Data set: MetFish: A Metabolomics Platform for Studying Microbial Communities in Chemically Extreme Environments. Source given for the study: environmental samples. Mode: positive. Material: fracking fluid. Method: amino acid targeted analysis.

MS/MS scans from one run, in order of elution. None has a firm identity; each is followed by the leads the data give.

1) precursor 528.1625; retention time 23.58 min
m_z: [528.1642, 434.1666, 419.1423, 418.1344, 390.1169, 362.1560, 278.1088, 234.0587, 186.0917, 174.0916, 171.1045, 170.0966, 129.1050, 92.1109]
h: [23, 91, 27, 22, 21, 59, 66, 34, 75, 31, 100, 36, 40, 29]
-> Unassigned.

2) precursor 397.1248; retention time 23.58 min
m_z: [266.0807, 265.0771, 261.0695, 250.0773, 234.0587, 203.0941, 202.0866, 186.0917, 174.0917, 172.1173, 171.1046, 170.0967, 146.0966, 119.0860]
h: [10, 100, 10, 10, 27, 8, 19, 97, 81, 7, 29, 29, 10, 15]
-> Small ions: 146.0966 C10H12N+, 119.0860 C9H11+.

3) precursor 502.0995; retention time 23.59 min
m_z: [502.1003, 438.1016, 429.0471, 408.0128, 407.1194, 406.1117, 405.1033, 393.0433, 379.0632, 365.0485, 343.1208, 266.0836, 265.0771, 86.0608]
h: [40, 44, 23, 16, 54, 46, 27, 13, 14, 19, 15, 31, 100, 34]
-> Small ions: 86.0608 C4H8NO+.

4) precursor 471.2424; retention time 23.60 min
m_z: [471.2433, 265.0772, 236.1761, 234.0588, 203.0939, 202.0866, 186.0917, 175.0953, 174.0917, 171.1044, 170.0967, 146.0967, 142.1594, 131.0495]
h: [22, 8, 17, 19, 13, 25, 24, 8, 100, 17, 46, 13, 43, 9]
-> Small ions: 146.0967 C10H12N+, 142.1594 C9H20N+.

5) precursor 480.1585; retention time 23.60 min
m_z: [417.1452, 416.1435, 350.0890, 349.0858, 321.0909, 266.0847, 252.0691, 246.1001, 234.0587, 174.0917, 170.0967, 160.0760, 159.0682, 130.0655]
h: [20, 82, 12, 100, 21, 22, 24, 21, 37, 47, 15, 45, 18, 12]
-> Neutral losses: CH2O2 + H2O to 416.1435. Small ions: 130.0655 C9H8N+.

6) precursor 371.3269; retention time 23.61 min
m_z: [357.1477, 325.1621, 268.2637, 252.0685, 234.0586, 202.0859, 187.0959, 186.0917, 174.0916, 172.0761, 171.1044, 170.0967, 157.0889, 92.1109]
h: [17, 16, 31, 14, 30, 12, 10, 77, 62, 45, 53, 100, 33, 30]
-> Ranked ion formulas (unconfirmed): C21H43N2O3+ (score 0.57, explains 56%).

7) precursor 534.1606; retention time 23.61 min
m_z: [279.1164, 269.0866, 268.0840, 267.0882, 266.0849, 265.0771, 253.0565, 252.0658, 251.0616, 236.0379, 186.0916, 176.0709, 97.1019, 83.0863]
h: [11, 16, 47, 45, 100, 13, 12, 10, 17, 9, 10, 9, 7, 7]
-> Small ions: 97.1019 C7H13+, 83.0863 C6H11+.

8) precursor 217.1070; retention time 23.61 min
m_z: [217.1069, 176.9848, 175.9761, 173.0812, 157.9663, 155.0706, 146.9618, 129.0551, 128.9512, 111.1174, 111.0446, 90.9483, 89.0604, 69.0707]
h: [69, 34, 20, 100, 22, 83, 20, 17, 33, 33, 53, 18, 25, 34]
ion: ["C10H17O5+ (precursor)", null, null, "C8H13O4+ loss of C2H4O", null, "C8H11O3+ loss of C2H6O2", null, "C6H9O3+ loss of C4H8O2", null, "C8H15+", "C6H7O2+", null, "C4H9O2+", "C5H9+"]
-> Tentatively Lactone G (AA-DEG), O=C1CCCCC(=O)OCCOCCO1 or a related isomer (C10H16O5, [M+H]+). (p = 0.53).
Possible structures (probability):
  Lactone G (AA-DEG), O=C1CCCCC(=O)OCCOCCO1 as [M+H]+, p=20%
  bis(2-hydroxyethyl) hexanedioate, O=C(CCCCC(=O)OCCO)OCCO as [M+H-H2O]+, p=5%
  not listed, p=75%

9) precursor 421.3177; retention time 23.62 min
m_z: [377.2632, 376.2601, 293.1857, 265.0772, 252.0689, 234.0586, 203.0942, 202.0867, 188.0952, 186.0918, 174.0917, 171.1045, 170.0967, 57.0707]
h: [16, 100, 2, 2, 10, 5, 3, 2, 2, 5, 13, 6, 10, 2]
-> Neutral losses: C2H7N to 376.2601. Ranked ion formulas (unconfirmed): C23H41N4O3+ (score 0.25, explains 66%).

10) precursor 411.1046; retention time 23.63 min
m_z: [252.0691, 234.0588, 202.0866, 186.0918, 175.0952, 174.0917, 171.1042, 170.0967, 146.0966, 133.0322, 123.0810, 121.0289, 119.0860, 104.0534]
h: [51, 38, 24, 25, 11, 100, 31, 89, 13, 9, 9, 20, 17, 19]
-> Small ions: 146.0966 C10H12N+, 123.0810 C8H11O+, 119.0860 C9H11+.

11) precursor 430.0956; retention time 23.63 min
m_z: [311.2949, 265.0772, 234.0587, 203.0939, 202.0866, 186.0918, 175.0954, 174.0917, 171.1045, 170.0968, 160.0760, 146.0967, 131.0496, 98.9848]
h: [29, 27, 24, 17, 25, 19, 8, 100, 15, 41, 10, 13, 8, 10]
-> Small ions: 146.0967 C10H12N+.

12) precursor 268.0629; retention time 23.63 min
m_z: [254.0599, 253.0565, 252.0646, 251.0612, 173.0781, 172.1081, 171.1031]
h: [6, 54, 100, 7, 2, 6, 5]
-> Ion formula probably C12H14NO4S+. A better scan would help confirm this.

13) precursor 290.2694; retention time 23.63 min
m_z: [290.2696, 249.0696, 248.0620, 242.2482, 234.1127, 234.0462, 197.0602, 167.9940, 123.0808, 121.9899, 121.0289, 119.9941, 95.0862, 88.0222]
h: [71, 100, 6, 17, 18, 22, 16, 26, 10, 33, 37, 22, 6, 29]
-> Unknown.

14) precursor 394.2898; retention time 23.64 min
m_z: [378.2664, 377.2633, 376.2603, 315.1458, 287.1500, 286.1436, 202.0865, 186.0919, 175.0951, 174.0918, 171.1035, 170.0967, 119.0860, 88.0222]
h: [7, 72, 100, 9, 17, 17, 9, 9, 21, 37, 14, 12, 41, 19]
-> Small ions: 119.0860 C9H11+.

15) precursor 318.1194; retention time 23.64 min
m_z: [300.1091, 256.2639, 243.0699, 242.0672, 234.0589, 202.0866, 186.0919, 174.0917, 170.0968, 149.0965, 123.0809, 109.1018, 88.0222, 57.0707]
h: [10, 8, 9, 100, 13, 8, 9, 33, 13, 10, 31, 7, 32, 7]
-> Neutral losses: H2O to 300.1091. Small ions: 123.0809 C8H11O+, 109.1018 C8H13+, 57.0707 C4H9+.

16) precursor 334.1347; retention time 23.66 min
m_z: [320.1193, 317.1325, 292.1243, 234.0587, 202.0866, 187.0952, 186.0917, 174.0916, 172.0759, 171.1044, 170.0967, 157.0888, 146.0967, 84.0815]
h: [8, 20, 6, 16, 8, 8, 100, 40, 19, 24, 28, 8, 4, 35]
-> Reads as calcium adduct ion (CaC11H26N4O3S+). (p = 0.66)

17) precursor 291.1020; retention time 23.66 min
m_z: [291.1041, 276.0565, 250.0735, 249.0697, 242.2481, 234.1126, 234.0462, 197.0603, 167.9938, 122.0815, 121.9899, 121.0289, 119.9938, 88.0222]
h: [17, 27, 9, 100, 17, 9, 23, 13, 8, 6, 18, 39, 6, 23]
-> Neutral losses: C8H13NO5 to 88.0222. Small ions: 122.0815 C4H12NO3+.

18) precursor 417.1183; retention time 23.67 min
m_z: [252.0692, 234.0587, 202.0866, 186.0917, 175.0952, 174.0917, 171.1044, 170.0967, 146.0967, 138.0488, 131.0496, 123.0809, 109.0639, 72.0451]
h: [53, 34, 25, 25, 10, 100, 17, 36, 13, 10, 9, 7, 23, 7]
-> Small ions: 146.0967 C10H12N+, 123.0809 C8H11O+, 72.0451 C3H6NO+.

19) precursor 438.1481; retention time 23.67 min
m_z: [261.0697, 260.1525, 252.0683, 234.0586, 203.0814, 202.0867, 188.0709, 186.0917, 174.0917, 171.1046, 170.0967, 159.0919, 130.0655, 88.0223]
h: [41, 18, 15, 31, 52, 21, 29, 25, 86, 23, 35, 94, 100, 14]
ion: ["C13H13N2O2S+", "C15H20N2O2+•", null, "C12H12NO2S+", null, "C12H12NO2+", "C11H10NO2+", "C12H12NO+", null, null, null, "C10H11N2+", "C9H8N+", "C3H6NS+"]
-> [M+H]+ of C23H23N3O4S; best candidate, uncertain: CN(C)c1cccc2c(S(=O)(=O)NC(Cc3c[nH]c4ccccc34)C(=O)O)cccc12. Class: Naphthalenes. (p = 0.57).
Possible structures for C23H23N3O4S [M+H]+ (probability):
  CN(C)c1cccc2c(S(=O)(=O)NC(Cc3c[nH]c4ccccc34)C(=O)O)cccc12, p=57%
  not listed, p=43%

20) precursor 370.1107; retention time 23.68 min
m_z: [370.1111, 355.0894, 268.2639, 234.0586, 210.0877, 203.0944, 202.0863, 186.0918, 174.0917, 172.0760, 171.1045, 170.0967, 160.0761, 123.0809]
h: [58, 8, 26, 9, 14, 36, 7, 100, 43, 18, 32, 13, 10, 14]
ion: ["C18H21NNaO4S+ (precursor)", null, null, "C12H12NO2S+", null, "C12H13NO2+•", "C12H12NO2+", "C12H12NO+", null, "C11H10NO+", null, null, "C10H10NO+", "C8H11O+"]
-> Ion formula probably C18H21NNaO4S+. Another ion of the same compound would help confirm this. (p = 0.74)

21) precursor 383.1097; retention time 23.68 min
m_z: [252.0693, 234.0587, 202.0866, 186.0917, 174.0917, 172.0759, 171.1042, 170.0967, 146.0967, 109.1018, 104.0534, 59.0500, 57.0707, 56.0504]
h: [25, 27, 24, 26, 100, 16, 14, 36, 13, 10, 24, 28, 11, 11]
ion: ["C12H14NO3S+", "C12H12NO2S+", "C12H12NO2+", "C12H12NO+", null, "C11H10NO+", null, null, "C10H12N+", "C8H13+", "C4H10NS+", "C3H7O+", "C4H9+", "C3H6N+"]
-> [M+H]+ of C17H22N2O4S2; best candidate, uncertain: CSCCC(NS(=O)(=O)c1cccc2c(N(C)C)cccc12)C(=O)O. (p = 0.55).
Possible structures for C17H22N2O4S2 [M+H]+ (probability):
  CSCCC(NS(=O)(=O)c1cccc2c(N(C)C)cccc12)C(=O)O, p=55%
  not listed, p=45%

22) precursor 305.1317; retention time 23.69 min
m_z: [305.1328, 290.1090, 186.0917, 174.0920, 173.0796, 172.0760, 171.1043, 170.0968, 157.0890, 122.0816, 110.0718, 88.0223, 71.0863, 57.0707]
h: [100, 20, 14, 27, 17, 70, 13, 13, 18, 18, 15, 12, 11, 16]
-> Small ions: 122.0816 C4H12NO3+, 71.0863 C5H11+, 57.0707 C4H9+. Ranked ion formulas (unconfirmed): C16H21N2O2S+ (score 0.38, explains 68%).

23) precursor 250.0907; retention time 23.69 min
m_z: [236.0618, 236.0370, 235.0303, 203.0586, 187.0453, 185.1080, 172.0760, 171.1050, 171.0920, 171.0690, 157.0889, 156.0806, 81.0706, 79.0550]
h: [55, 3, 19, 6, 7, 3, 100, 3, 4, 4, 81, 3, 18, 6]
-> Small ions: 81.0706 C6H9+, 79.0550 C6H7+.

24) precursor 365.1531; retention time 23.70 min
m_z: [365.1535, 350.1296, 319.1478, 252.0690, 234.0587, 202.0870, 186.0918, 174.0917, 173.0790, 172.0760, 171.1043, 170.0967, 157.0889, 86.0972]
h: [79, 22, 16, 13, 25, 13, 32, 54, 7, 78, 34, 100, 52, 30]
ion: ["C18H25N2O4S+ (precursor)", null, "C17H23N2O2S+ loss of CH2O2", null, "C12H12NO2S+", "C12H12NO2+", "C12H12NO+", null, null, "C11H10NO+", null, null, "C11H11N+•", "C5H12N+"]
-> Tentatively CC(C)CC(NS(=O)(=O)c1cccc2c(N(C)C)cccc12)C(=O)O or a related isomer (C18H24N2O4S, [M+H]+). (p = 0.52).
Possible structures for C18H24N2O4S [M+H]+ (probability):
  CC(C)CC(NS(=O)(=O)c1cccc2c(N(C)C)cccc12)C(=O)O, p=34%
  CCC(C)C(NS(=O)(=O)c1cccc2c(N(C)C)cccc12)C(=O)O, p=14%
  not listed, p=52%

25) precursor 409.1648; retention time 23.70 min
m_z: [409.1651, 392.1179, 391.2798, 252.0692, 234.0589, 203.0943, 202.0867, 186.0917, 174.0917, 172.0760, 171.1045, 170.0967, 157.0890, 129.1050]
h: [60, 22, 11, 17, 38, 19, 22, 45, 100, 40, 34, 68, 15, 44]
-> Unknown.

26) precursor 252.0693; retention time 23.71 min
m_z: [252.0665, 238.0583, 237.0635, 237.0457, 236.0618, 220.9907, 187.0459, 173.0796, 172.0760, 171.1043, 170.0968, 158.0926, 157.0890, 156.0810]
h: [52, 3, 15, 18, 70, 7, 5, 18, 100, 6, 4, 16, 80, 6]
ion: [null, null, null, "C11H11NO3S+•", null, null, null, null, "C11H10NO+ loss of CH4O2S", null, null, null, "C11H11N+•", "C11H10N+ loss of CH4O3S"]
-> Ion C12H14NO3S+, likely [M+H]+ of C12H13NO3S; structure open. (p = 0.75).
Possible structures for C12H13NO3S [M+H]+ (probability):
  Dansyl acid, CN(C)c1cccc2c(S(=O)(=O)O)cccc12, p=46%
  5-(dimethylamino)-2-naphthalenesulfonic acid, CN(C)c1cccc2cc(S(=O)(=O)O)ccc12, p=6%
  not listed, p=48%

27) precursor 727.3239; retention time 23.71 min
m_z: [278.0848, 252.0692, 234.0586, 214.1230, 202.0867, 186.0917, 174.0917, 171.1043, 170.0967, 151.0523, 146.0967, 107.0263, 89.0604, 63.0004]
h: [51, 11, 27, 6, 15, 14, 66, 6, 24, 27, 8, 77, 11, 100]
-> Small ions: 146.0967 C10H12N+, 89.0604 C4H9O2+.

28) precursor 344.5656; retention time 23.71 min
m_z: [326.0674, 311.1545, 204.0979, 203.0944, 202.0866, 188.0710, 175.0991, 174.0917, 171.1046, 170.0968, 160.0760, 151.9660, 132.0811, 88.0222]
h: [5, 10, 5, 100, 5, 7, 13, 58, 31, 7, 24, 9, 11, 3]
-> Small ions: 132.0811 C9H10N+.

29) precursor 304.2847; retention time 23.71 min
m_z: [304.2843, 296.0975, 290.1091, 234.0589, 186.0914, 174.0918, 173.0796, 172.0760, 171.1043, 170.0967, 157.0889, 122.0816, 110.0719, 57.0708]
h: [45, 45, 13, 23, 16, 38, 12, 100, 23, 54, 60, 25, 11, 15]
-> Small ions: 122.0816 C4H12NO3+, 57.0708 C4H9+.
